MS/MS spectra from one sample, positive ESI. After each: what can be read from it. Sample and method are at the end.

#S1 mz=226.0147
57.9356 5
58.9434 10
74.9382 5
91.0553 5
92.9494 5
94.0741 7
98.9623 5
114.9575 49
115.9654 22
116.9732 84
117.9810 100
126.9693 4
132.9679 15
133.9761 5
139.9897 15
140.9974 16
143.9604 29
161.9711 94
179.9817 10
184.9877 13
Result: Reads as inorganic or metal-containing ion. Confidence 0.80. RT = 382 s

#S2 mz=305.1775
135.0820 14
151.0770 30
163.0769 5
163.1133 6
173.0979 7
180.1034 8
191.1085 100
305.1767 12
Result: Ion formula probably C18H25O4+. Confidence 0.67. RT = 382 s.
Peak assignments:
  m/z 135.0820 C9H11O+ (C9H14O3 lost)
  m/z 151.0770 C9H11O2+ (C9H14O2 lost)
  m/z 163.0769 C10H11O2+ (C8H14O2 lost)
  m/z 163.1133 C11H15O+ (C7H10O3 lost)
  m/z 173.0979 C12H13O+ (C6H12O3 lost)
  m/z 191.1085 C12H15O2+ (C6H10O2 lost)
  m/z 305.1767 C18H25O4+ precursor

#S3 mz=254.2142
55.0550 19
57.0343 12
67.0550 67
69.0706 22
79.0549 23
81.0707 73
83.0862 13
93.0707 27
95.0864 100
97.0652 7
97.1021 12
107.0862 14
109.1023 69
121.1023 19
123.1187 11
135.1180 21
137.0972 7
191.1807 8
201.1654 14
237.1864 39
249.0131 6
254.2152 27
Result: Ion formula probably C15H28NO2+. May be an in-source fragment. Confidence 0.54. RT = 386 s.
Peak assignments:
  m/z 55.0550 C4H7+ (C11H21NO2 lost)
  m/z 57.0343 C3H5O+ (C12H23NO lost)
  m/z 67.0550 C5H7+ (C10H21NO2 lost)
  m/z 69.0706 C5H9+ (C10H19NO2 lost)
  m/z 79.0549 C6H7+ (C9H21NO2 lost)
  m/z 81.0707 C6H9+ (C9H19NO2 lost)
  m/z 83.0862 C6H11+ (C9H17NO2 lost)
  m/z 93.0707 C7H9+ (C8H19NO2 lost)
  m/z 95.0864 C7H11+ (C8H17NO2 lost)
  m/z 97.0652 C6H9O+ (C9H19NO lost)
  m/z 97.1021 C7H13+ (C8H15NO2 lost)
  m/z 107.0862 C8H11+ (C7H17NO2 lost)
  m/z 109.1023 C8H13+ (C7H15NO2 lost)
  m/z 121.1023 C9H13+ (C6H15NO2 lost)
  m/z 123.1187 C9H15+ (C6H13NO2 lost)
  m/z 135.1180 C10H15+ (C5H13NO2 lost)
  m/z 137.0972 C9H13O+ (C6H15NO lost)
  m/z 191.1807 C14H23+ (CH5NO2 lost)
  m/z 201.1654 C15H21+ (2 H2O + NH3 lost)
  m/z 237.1864 C15H25O2+ (NH3 lost)

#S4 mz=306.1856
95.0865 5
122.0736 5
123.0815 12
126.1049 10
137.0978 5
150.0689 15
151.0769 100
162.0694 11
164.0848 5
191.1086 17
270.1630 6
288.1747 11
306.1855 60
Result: Precursor loses H2O to 288.1747. Tentative formulas, best first: C13H28N3O3S+ (score 0.75, explains 90%). If right, neutral C13H27N3O3S, [M+H]+. If C13H28N3O3S+: peaks explained: 288.1747 C13H26N3O2S+, 270.1630 C13H24N3OS+, 164.0848 C5H14N3OS+, 162.0694 C5H12N3OS+, 151.0769 C9H11O2+, 150.0689 C4H12N3OS+, 137.0978 C9H13O+, 123.0815 C8H11O+, 122.0736 C3H12N3S+, 95.0865 C7H11+. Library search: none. RT = 386 s

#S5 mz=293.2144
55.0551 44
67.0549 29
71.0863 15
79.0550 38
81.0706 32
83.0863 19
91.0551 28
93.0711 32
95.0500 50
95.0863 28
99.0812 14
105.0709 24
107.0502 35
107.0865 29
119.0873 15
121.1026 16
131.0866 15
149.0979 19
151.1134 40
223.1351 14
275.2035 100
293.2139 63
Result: Ion formula C18H29O3+; adduct and structure open. A better scan would help confirm this. Confidence 0.97. RT = 384 s.
Peak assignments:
  m/z 55.0551 C4H7+
  m/z 67.0549 C5H7+
  m/z 71.0863 C5H11+
  m/z 79.0550 C6H7+
  m/z 81.0706 C6H9+
  m/z 83.0863 C6H11+
  m/z 91.0551 C7H7+
  m/z 93.0711 C7H9+
  m/z 95.0500 C6H7O+ (C12H22O2 lost)
  m/z 95.0863 C7H11+ (C11H18O3 lost)
  m/z 99.0812 C6H11O+ (C12H18O2 lost)
  m/z 105.0709 C8H9+ (C10H20O3 lost)
  m/z 107.0502 C7H7O+ (C11H22O2 lost)
  m/z 107.0865 C8H11+ (C10H18O3 lost)
  m/z 119.0873 C9H11+ (C9H18O3 lost)
  m/z 121.1026 C9H13+ (C9H16O3 lost)
  m/z 131.0866 C10H11+ (C8H18O3 lost)
  m/z 149.0979 C10H13O+ (C8H16O2 lost)
  m/z 151.1134 C10H15O+ (C8H14O2 lost)
  m/z 223.1351 C13H19O3+ (C5H10 lost)
  m/z 275.2035 C18H27O2+ (H2O lost)
  m/z 293.2139 C18H29O3+ precursor

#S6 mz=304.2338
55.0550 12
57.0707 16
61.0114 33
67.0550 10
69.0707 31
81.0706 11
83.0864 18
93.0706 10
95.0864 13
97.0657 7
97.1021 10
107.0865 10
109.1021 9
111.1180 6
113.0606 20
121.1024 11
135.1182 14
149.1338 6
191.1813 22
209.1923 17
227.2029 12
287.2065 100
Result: Ion formula probably C16H34NO2S+. A better scan would help confirm this. Confidence 0.76. RT = 380 s.
Peak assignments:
  m/z 55.0550 C4H7+
  m/z 57.0707 C4H9+
  m/z 61.0114 C2H5S+
  m/z 67.0550 C5H7+
  m/z 69.0707 C5H9+
  m/z 81.0706 C6H9+
  m/z 83.0864 C6H11+
  m/z 93.0706 C7H9+
  m/z 95.0864 C7H11+
  m/z 97.0657 C6H9O+
  m/z 97.1021 C7H13+
  m/z 107.0865 C8H11+ (C8H23NO2S lost)
  m/z 109.1021 C8H13+ (C8H21NO2S lost)
  m/z 111.1180 C8H15+ (C8H19NO2S lost)
  m/z 113.0606 C6H9O2+ (C10H25NS lost)
  m/z 121.1024 C9H13+ (C7H21NO2S lost)
  m/z 135.1182 C10H15+ (C6H19NO2S lost)
  m/z 149.1338 C11H17+ (C5H17NO2S lost)
  m/z 191.1813 C14H23+ (C2H11NO2S lost)
  m/z 209.1923 C14H25O+ (C2H9NOS lost)
  m/z 227.2029 C14H27O2+ (C2H7NS lost)
  m/z 287.2065 C16H31O2S+ (NH3 lost)

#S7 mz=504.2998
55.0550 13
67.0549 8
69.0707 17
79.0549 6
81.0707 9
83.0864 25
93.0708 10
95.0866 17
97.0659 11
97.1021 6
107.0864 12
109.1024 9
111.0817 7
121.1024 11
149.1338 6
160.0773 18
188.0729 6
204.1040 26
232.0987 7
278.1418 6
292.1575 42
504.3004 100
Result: Small ions: 149.1338 C11H17+, 121.1024 C9H13+, 109.1024 C8H13+, 107.0864 C8H11+, 97.1021 C7H13+, 95.0866 C7H11+, 93.0708 C7H9+, 83.0864 C6H11+, 81.0707 C6H9+, 79.0549 C6H7+, 69.0707 C5H9+, 67.0549 C5H7+, 55.0550 C4H7+. Tentative formulas, best first: C25H46NO7S+ (score 0.30, explains 100%); C28H42NO7+ (score 0.14, explains 100%). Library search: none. RT = 378 s

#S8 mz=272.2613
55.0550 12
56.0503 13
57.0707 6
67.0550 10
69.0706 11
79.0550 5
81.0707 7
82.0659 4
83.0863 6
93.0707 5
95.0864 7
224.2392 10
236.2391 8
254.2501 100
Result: Ion C16H34NO2+, likely [M+H]+ of C16H33NO2; structure open. A better scan would help confirm this. Confidence 0.77. RT = 375 s.
Peak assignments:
  m/z 55.0550 C4H7+
  m/z 56.0503 C3H6N+
  m/z 57.0707 C4H9+
  m/z 67.0550 C5H7+
  m/z 69.0706 C5H9+
  m/z 79.0550 C6H7+ (C10H27NO2 lost)
  m/z 81.0707 C6H9+ (C10H25NO2 lost)
  m/z 82.0659 C5H8N+ (C11H26O2 lost)
  m/z 83.0863 C6H11+ (C10H23NO2 lost)
  m/z 93.0707 C7H9+ (C9H25NO2 lost)
  m/z 95.0864 C7H11+ (C9H23NO2 lost)
  m/z 224.2392 C15H30N+ (CH4O2 lost)
  m/z 236.2391 C16H30N+ (2 H2O lost)
  m/z 254.2501 C16H32NO+ (H2O lost)
Structure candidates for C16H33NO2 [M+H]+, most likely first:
  3-dehydrohexadecasphinganine, CCCCCCCCCCCCCC(=O)C(N)CO (10%)
  CCCCCCCCCCC1CCC(O)C(CO)N1 (in silico) (5%)
  2-dodecyl-4-(hydroxymethyl)azetidin-3-ol, CCCCCCCCCCCCC1NC(CO)C1O (4%)
  none of these (81%)

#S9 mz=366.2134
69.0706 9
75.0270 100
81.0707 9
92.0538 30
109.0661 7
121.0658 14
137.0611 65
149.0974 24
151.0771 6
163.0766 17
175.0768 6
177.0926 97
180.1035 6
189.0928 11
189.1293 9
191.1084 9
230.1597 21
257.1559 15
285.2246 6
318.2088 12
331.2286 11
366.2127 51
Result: Ion C20H32NO3S+, likely [M+H]+ of C20H31NO3S; structure open. A better scan would help confirm this. Confidence 0.83. RT = 375 s.
Peak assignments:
  m/z 69.0706 C5H9+
  m/z 75.0270 C3H7S+
  m/z 81.0707 C6H9+
  m/z 92.0538 C3H10NS+
  m/z 109.0661 C7H9O+
  m/z 121.0658 C8H9O+
  m/z 137.0611 C8H9O2+
  m/z 149.0974 C10H13O+
  m/z 163.0766 C10H11O2+
  m/z 175.0768 C11H11O2+ (C9H21NOS lost)
  m/z 230.1597 C12H24NOS+ (C8H8O2 lost)
  m/z 285.2246 C20H29O+ (H3NO2S lost)
  m/z 366.2127 C20H32NO3S+ precursor
Structure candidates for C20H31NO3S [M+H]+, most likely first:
  CSCCNC(=O)C(C)CCCC1(C)CCc2cc(O)cc(C)c2O1 (in silico) (13%)
  none of these (87%)

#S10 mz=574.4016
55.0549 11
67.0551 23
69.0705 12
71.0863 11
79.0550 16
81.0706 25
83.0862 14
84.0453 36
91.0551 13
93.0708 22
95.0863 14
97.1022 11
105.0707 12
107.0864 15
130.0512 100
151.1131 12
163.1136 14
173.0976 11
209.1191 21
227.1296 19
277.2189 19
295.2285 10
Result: Small ions: 107.0864 C8H11+, 97.1022 C7H13+, 95.0863 C7H11+, 93.0708 C7H9+, 84.0453 C4H6NO+, 83.0862 C6H11+, 81.0706 C6H9+, 79.0550 C6H7+, 71.0863 C5H11+, 69.0705 C5H9+, 67.0551 C5H7+, 55.0549 C4H7+. Commonly read as 84.0453 (glutamate or glutamine fragment), though other structures fit. No formula scored well. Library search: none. RT = 382 s

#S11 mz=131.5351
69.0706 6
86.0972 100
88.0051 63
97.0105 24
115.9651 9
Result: No formula scored well. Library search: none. RT = 384 s

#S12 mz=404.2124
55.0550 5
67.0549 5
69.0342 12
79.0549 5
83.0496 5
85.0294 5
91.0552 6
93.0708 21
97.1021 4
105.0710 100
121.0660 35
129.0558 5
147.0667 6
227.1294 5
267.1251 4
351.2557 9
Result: [M+H-H2O]+ of C23H27N5O3; a weak lead is Prazobind, COc1cc2nc(N3CCN(C(=O)C4=CC5C=CC4CC5)CC3)nc(N)c2cc1OC or something close to it. A better scan would help confirm this. Confidence 0.66. RT = 379 s.
Peak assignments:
  m/z 55.0550 C4H7+
  m/z 67.0549 C5H7+
  m/z 69.0342 C4H5O+
  m/z 79.0549 C6H7+
  m/z 83.0496 C5H7O+
  m/z 85.0294 C4H5O2+
  m/z 91.0552 C7H7+
  m/z 93.0708 C7H9+
  m/z 97.1021 C7H13+
  m/z 105.0710 C8H9+
  m/z 121.0660 C8H9O+
  m/z 147.0667 C7H7N4+
  m/z 227.1294 C13H15N4+ (C10H11NO2 lost)
  m/z 267.1251 C15H15N4O+ (C8H11NO lost)
Structure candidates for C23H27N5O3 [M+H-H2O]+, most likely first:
  Prazobind, COc1cc2nc(N3CCN(C(=O)C4=CC5C=CC4CC5)CC3)nc(N)c2cc1OC (30%)
  none of these (70%)

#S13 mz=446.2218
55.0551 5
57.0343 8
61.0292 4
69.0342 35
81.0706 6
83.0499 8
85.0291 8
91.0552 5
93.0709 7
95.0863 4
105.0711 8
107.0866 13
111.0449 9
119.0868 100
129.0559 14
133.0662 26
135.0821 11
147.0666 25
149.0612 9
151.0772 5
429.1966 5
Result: Small ions: 107.0866 C8H11+, 93.0709 C7H9+, 85.0291 C4H5O2+, 81.0706 C6H9+, 57.0343 C3H5O+. Tentative formulas, best first: C21H36NO7S+ (score 0.42, explains 100%); C17H36NO12+ (score 0.08, explains 100%). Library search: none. RT = 375 s

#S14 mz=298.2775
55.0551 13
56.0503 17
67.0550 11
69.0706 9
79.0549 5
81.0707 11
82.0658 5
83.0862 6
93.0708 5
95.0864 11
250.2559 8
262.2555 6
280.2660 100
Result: Ion formula probably C18H36NO2+. A better scan would help confirm this. Confidence 0.80. RT = 385 s.
Peak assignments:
  m/z 55.0551 C4H7+
  m/z 56.0503 C3H6N+
  m/z 67.0550 C5H7+
  m/z 69.0706 C5H9+
  m/z 79.0549 C6H7+
  m/z 81.0707 C6H9+
  m/z 82.0658 C5H8N+
  m/z 83.0862 C6H11+
  m/z 93.0708 C7H9+
  m/z 95.0864 C7H11+
  m/z 250.2559 C17H32N+ (CH4O2 lost)
  m/z 262.2555 C18H32N+ (2 H2O lost)
  m/z 280.2660 C18H34NO+ (H2O lost)

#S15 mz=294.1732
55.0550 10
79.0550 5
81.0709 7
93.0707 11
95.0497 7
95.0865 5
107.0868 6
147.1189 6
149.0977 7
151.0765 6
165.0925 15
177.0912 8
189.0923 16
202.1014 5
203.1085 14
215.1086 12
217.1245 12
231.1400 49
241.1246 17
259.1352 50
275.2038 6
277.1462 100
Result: Ion C16H24NO4+, likely [M+NH4]+ of C16H20O4; structure open. A better scan would help confirm this. Confidence 0.79. RT = 381 s.
Peak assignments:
  m/z 55.0550 C4H7+
  m/z 79.0550 C6H7+
  m/z 81.0709 C6H9+
  m/z 93.0707 C7H9+
  m/z 95.0497 C6H7O+ (C10H17NO3 lost)
  m/z 95.0865 C7H11+ (C9H13NO4 lost)
  m/z 107.0868 C8H11+ (C8H13NO4 lost)
  m/z 147.1189 C11H15+ (C5H9NO4 lost)
  m/z 149.0977 C10H13O+ (C6H11NO3 lost)
  m/z 151.0765 C9H11O2+ (C7H13NO2 lost)
  m/z 165.0925 C10H13O2+ (C6H11NO2 lost)
  m/z 177.0912 C11H13O2+ (C5H11NO2 lost)
  m/z 189.0923 C12H13O2+ (C4H11NO2 lost)
  m/z 203.1085 C13H15O2+ (C3H9NO2 lost)
  m/z 215.1086 C14H15O2+ (C2H9NO2 lost)
  m/z 217.1245 C14H17O2+ (C2H7NO2 lost)
  m/z 231.1400 C15H19O2+ (CH5NO2 lost)
  m/z 241.1246 C16H17O2+ (2 H2O + NH3 lost)
  m/z 259.1352 C16H19O3+ (H2O + NH3 lost)
  m/z 277.1462 C16H21O4+ (NH3 lost)
Structure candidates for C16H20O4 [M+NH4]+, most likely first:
  CC1=C(C)C(=O)C(CCC2(C)CCC(=O)O2)=C(C)C1=O (19%)
  none of these (81%)

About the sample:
Organism or sample type: Mus musculus
MS platform: Q Exactive
Dataset: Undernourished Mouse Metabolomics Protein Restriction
